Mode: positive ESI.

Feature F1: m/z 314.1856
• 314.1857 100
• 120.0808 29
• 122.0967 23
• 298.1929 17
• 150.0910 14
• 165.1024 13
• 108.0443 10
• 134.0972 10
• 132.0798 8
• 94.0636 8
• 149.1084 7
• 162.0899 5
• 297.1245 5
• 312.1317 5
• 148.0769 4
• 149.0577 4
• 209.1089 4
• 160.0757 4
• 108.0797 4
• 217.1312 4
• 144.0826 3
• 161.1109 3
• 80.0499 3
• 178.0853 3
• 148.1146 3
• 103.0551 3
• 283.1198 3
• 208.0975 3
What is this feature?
Small ions: 134.0972 C9H12N+, 122.0967 C8H12N+, 120.0808 C8H10N+, 103.0551 C8H7+, 80.0499 C5H6N+. Formula: undetermined. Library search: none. Observed at 217 s.

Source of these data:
Source given for the study: food metagenome
Acquired on: maXis
Preparation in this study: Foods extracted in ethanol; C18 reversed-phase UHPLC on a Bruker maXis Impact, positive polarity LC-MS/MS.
This injection: extract: ethanol; dose: 25x dilution; method: C18 RP-UHPLC, positive mode, maXis Impact; material: food
Project: FOOD Project - Plate 1
MassIVE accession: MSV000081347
